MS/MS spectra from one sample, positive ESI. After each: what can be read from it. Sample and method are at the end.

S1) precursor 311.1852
>50% | 209.1174 [C12H17O3+],237.1123 [C13H17O4+ (loss of C4H10O)]
5-20% | 255.1229 [C13H19O5+ (loss of C4H8)],153.0548 [C8H9O3+],293.1762
<5% | 191.1066 [C12H15O2+],181.0496 [C9H9O4+],111.0441 [C6H7O2+],181.1224
Annotation: Ion C17H27O5+, likely [M+H]+ of C17H26O5; structure open. (p = 0.83). Retention 9.3 min.

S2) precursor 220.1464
>50% | 220.1470 [C11H23ClNO+ precursor]
20-50% | 149.1326,83.0857 [C6H11+],167.1432
5-20% | 184.1697 [C11H22NO+ (loss of HCl)],97.0649 [C6H9O+],114.0915 [C6H12NO+],100.0757 [C5H10NO+],111.0805 [C7H11O+],107.0857 [C8H11+],93.0700 [C7H9+],81.0700 [C6H9+],121.1012,97.1012 [C7H13+],109.1012 [C8H13+],95.0856 [C7H11+],86.0602 [C4H8NO+],125.1326 [C9H17+ (loss of C2H6ClNO)],125.0961
<5% | 128.1070 [C7H14NO+ (loss of C4H9Cl)],142.1594 [C9H20N+ (loss of C2H3ClO)],88.0759 [C4H10NO+],85.0650 [C5H9O+],83.0494 [C5H7O+],79.0546 [C6H7+],123.1167 [C9H15+ (loss of C2H8ClNO)],166.1591 [C11H20N+ (loss of H3ClO)],86.0966
Annotation: Tentative composition C11H23ClNO+. (p = 0.78). Retention 9.4 min.

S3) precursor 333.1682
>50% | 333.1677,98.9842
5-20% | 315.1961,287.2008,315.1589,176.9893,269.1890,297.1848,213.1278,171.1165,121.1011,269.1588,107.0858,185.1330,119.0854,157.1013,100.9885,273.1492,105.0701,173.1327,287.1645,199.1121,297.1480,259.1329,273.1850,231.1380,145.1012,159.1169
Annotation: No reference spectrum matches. Formula: undetermined. Neutral losses: H2O to 315.1589. Low-mass fragments fit 173.1327 C13H17+, 171.1165 C13H15+, 159.1169 C12H15+, 157.1013 C12H13+, 145.1012 C11H13+, 121.1011 C9H13+, 119.0854 C9H11+, 107.0858 C8H11+, 105.0701 C8H9+. Retention 9.3 min.

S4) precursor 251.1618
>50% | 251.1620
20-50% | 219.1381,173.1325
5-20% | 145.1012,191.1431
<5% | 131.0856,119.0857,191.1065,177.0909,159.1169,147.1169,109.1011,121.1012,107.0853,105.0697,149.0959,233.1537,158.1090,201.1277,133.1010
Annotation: The ion is C13H24NaO3+. Another ion of the same compound would help confirm this. Retention 9.6 min.

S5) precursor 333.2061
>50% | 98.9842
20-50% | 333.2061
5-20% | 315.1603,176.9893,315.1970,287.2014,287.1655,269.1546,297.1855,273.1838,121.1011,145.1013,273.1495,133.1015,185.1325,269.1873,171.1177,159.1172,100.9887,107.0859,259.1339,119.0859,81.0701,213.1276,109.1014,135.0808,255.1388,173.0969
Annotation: The ion is C20H29O4+. Retention 9.3 min.

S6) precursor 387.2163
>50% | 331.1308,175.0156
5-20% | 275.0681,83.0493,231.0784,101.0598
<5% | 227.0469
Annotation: The ion is C23H31O5+. This scan alone may not settle the call. Some main peaks are unassigned, so the spectrum may be mixed. Retention 9.6 min.

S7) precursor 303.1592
>50% | 303.1590 [C18H23O4+ precursor]
20-50% | 285.1850,137.0961 [C9H13O+],243.1385 [C16H19O2+ (loss of C2H4O2)],257.1544 [C17H21O2+ (loss of CH2O2)],171.1171 [C13H15+],285.1489 [C18H21O3+ (loss of H2O)],183.1167 [C14H15+],137.0601 [C8H9O2+],159.1165 [C12H15+]
5-20% | 119.0857 [C9H11+],257.1908,95.0854 [C7H11+],157.1018 [C12H13+],165.0551 [C9H9O3+],173.1330 [C13H17+],107.0855 [C8H11+],145.1014 [C11H13+],173.0964 [C12H13O+],105.0701 [C8H9+],197.1326 [C15H17+],187.1119 [C13H15O+],225.1282 [C16H17O+ (loss of C2H6O3)],239.1429 [C17H19O+ (loss of CH2O2 + H2O)],83.0494 [C5H7O+],267.1388 [C18H19O2+ (loss of 2 H2O)],229.1226 [C15H17O2+ (loss of C3H6O2)],133.1011 [C10H13+]
Annotation: The ion is C18H23O4+. (p = 1.00). Retention 9.2 min.

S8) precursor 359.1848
>50% | 359.1849 [C21H27O5+ precursor]
20-50% | 341.1761
5-20% | 313.1806 [C20H25O3+ (loss of CH2O2)],341.2126,299.1661,281.1544 [C19H21O2+ (loss of C2H6O3)],313.2176,95.0860 [C7H11+],327.1610,119.0858 [C9H11+],161.0963 [C11H13O+],169.1014 [C13H13+],105.0702 [C8H9+],109.0650 [C7H9O+],185.1329 [C14H17+],285.1874,295.1708,157.1020 [C12H13+],171.1172 [C13H15+],203.1074 [C13H15O2+],211.1483 [C16H19+],145.1018 [C11H13+],253.1592 [C18H21O+],175.1122 [C12H15O+],107.0859 [C8H11+],323.1651 [C21H23O3+ (loss of 2 H2O)],341.1392,207.1186
Annotation: The ion is C21H27O5+. (p = 1.00). Retention 9.4 min.

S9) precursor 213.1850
>50% | 213.1849 [C13H25O2+ precursor],95.0856 [C7H11+]
20-50% | 81.0701 [C6H9+],121.1012,135.1169 [C10H15+ (loss of C3H10O2)],107.0856 [C8H11+]
5-20% | 177.1638 [C13H21+ (loss of 2 H2O)],93.0699 [C7H9+],109.1013 [C8H13+],83.0857 [C6H11+],79.0544 [C6H7+],97.1013 [C7H13+],137.1325 [C10H17+ (loss of C3H8O2)],99.0803 [C6H11O+]
<5% | 113.0961 [C7H13O+],85.0649 [C5H9O+],149.1326,84.9597,185.0958,157.1010,105.0698,88.0756,167.1055,143.9965,195.1166,97.0647
Annotation: Ion C13H25O2+, likely [M+H]+ of C13H24O2; structure open. (p = 0.88). Retention 9.6 min.

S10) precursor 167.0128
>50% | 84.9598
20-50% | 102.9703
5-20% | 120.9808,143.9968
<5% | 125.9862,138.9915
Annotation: Reads as inorganic or metal-containing ion. (p = 0.80). Retention 9.2 min.

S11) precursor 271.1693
>50% | 230.2481,271.1695 [C18H23O2+ precursor]
5-20% | 183.1172 [C14H15+ (loss of C4H8O2)],187.1122 [C13H15O+ (loss of C5H8O)],253.1587 [C18H21O+ (loss of H2O)],229.1592 [C16H21O+ (loss of C2H2O)],171.1171 [C13H15+],211.1485 [C16H19+ (loss of C2H4O2)],215.1066 [C14H15O2+ (loss of C4H8)],225.1639 [C17H21+ (loss of CH2O2)],169.1012 [C13H13+],185.1325 [C14H17+ (loss of C4H6O2)],211.1120 [C15H15O+ (loss of C3H8O)],133.1011 [C10H13+],197.1326 [C15H17+ (loss of C3H6O2)],119.0856 [C9H11+],83.0494 [C5H7O+],107.0855 [C8H11+],95.0858 [C7H11+],105.0698 [C8H9+],253.1231,253.0045,81.0702 [C6H9+],225.1283 [C16H17O+ (loss of C2H6O)],221.1538 [C14H21O2+ (loss of C4H2)]
<5% | 175.1118 [C12H15O+ (loss of C6H8O)],145.1010 [C11H13+],213.1281 [C15H17O+ (loss of C3H6O)]
Annotation: The ion is C18H23O2+. (p = 0.99). Retention 9.5 min.

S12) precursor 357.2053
>50% | 357.2053 [C22H29O4+ precursor]
5-20% | 339.1956 [C22H27O3+ (loss of H2O)],133.1015 [C10H13+],311.2007 [C21H27O2+ (loss of CH2O2)],313.1776,119.0857 [C9H11+],297.1845 [C20H25O2+ (loss of C2H4O2)],95.0857 [C7H11+],316.1997,339.1600,187.1115 [C13H15O+],131.0857 [C10H11+],81.0701 [C6H9+],269.1538 [C18H21O2+ (loss of C4H8O2)],107.0858 [C8H11+],311.1653 [C20H23O3+ (loss of C2H6O)]
<5% | 157.1015 [C12H13+],293.1902 [C21H25O+ (loss of CH2O2 + H2O)],251.1426 [C18H19O+],237.1284 [C17H17O+],149.0966 [C10H13O+],265.1953 [C20H25+ (loss of C2H4O4)],109.0648 [C7H9O+],173.1325 [C13H17+],279.1401,169.1013 [C13H13+],161.0958 [C11H13O+],159.1167 [C12H15+]
Annotation: The ion is C22H29O4+. This scan alone may not settle the call. (p = 0.96). Retention 9.5 min.

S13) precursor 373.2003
>50% | 373.1997 [C22H29O5+ precursor]
5-20% | 355.1902 [C22H27O4+ (loss of H2O)],327.1968,95.0857 [C7H11+],159.1173 [C12H15+],180.0658,171.1169 [C13H15+],143.0861 [C11H11+],121.1013 [C9H13+],119.0855 [C9H11+],337.1807 [C22H25O3+ (loss of 2 H2O)],161.0961 [C11H13O+],107.0858 [C8H11+],309.1859 [C21H25O2+ (loss of CH2O2 + H2O)],213.1279 [C15H17O+],267.1750 [C19H23O+],225.1283 [C16H17O+],183.1168 [C14H15+],243.1352,147.0809 [C10H11O+],293.2112,93.0702 [C7H9+],197.1329 [C15H17+],195.1173 [C15H15+],209.1323 [C16H17+],169.1006 [C13H13+],253.1610,133.1013 [C10H13+]
Annotation: Tentative composition C22H29O5+. (p = 0.87). Retention 9.4 min.

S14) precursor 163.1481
>50% | 140.0299,163.1481 [C12H19+ precursor],107.0855 [C8H11+ (loss of C4H8)],121.1012 [C9H13+ (loss of C3H6)]
20-50% | 93.0698 [C7H9+ (loss of C5H10)],95.0856 [C7H11+ (loss of C5H8)],79.0545 [C6H7+ (loss of C6H12)],81.0701 [C6H9+ (loss of C6H10)],145.0647,135.0803
5-20% | 135.1169 [C10H15+ (loss of C2H4)],139.9819,117.0699,145.1016,121.0651,119.0863 [C9H11+ (loss of C3H8)],105.0338,123.0793,116.9662,105.0698 [C8H9+ (loss of C4H10)],91.0546 [C7H7+ (loss of C5H12)],124.9662,102.9789
Annotation: The ion is C12H19+. (p = 1.00). Retention 9.2 min.

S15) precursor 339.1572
>50% | 165.0156 [C6H6NaO4+],324.1507
20-50% | 109.1013 [C8H13+],119.0855 [C9H11+],159.1171 [C12H15+],109.0648 [C7H9O+],121.1014 [C9H13+],107.0856 [C8H11+],169.1010 [C13H13+],123.0804 [C8H11O+],147.1167 [C11H15+],133.1011 [C10H13+],205.1229 [C13H17O2+],265.1593 [C19H21O+ (loss of H3NaO3)],145.1020 [C11H13+],171.1169 [C13H15+],93.0700 [C7H9+],173.1332 [C13H17+],137.0961 [C9H13O+],135.0805 [C9H11O+],233.1541 [C15H21O2+],215.1075 [C14H15O2+],149.0965 [C10H13O+],95.0858 [C7H11+],81.0701 [C6H9+],241.1229 [C16H17O2+ (loss of C3H7NaO2)],175.1117 [C12H15O+],199.1125 [C14H15O+]
Annotation: Tentative composition C19H24NaO4+. Another ion of the same compound would help confirm this. (p = 0.86). Retention 9.5 min.

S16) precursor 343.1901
>50% | 343.1894 [C21H27O4+ precursor]
20-50% | 280.1997
5-20% | 325.1811,297.1848 [C20H25O2+ (loss of CH2O2)],109.1014 [C8H13+],95.0856 [C7H11+],171.1168 [C13H15+],159.1171 [C12H15+],157.1015 [C12H13+],307.1704 [C21H23O2+ (loss of 2 H2O)],119.0857 [C9H11+],183.1168 [C14H15+],283.1693 [C19H23O2+ (loss of C2H4O2)],195.1178 [C15H15+],237.1642 [C18H21+],283.1324 [C18H19O3+ (loss of C3H8O)],107.0856 [C8H11+],169.1022 [C13H13+],325.1439,81.0700 [C6H9+],95.0161,223.1485 [C17H19+],121.1010 [C9H13+],133.1013 [C10H13+],201.1274 [C14H17O+],209.1333 [C16H17+],269.1528,185.1322 [C14H17+]
Annotation: The ion is C21H27O4+. (p = 1.00). Retention 9.5 min.
Structure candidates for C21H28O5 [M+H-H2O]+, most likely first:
- 0.13 Aldosterone, CC12CCC(=O)C=C1CCC1C2C(O)CC2(C=O)C(C(=O)CO)CCC12
- 0.03 Rhizolutin, CCC1CC2C(C)=CC3OC(=O)CC(O)CC3C=CC(C)=CC2C(=O)O1
- 0.84 something else

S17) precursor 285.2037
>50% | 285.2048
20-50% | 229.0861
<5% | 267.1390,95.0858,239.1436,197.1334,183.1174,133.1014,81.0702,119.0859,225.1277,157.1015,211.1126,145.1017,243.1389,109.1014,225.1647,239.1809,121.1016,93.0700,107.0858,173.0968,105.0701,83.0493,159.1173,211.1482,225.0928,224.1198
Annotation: The ion is C14H30NaO4+. Another ion of the same compound would help confirm this. Retention 9.6 min.

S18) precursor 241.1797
>50% | 200.2374,223.1694 [C14H23O2+ (loss of H2O)],187.1482 [C14H19+ (loss of 3 H2O)],147.1169 [C11H15+ (loss of C3H10O3)]
20-50% | 121.1013 [C9H13+],95.0856 [C7H11+],131.0856 [C10H11+],107.0857 [C8H11+],97.0648 [C6H9O+],81.0701 [C6H9+],145.1013 [C11H13+ (loss of C3H12O3)],93.0700 [C7H9+],105.0700 [C8H9+]
5-20% | 205.1589 [C14H21O+ (loss of 2 H2O)],109.1013 [C8H13+],83.0858 [C6H11+],241.1802 [C14H25O3+ precursor],119.0856 [C9H11+],163.1481 [C12H19+ (loss of C2H6O3)],111.0805 [C7H11O+],91.0543 [C7H7+],79.0545 [C6H7+],159.1170 [C12H15+ (loss of C2H10O3)],135.1168 [C10H15+],123.0805 [C8H11O+],125.0962 [C8H13O+],97.1014 [C7H13+],177.1640 [C13H21+ (loss of CH2O2 + H2O)]
Annotation: The ion is C14H25O3+. (p = 0.98). Retention 9.2 min.

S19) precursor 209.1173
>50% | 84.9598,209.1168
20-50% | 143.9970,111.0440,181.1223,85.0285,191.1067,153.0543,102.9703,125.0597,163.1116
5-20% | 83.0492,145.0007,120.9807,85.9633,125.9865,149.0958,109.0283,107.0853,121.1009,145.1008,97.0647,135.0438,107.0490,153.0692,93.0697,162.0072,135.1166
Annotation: The ion is C12H17O3+. This scan alone may not settle the call. Retention 9.2 min.

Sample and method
Source given for the study: environmental samples
MS platform: Q Exactive
Extract: solid phase extraction (PPL), methanol
Material: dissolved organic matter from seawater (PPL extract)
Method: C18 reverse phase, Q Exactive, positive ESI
Study: Lab ETNP 2017 and 2018
Tags: DOM, marine metabolomes
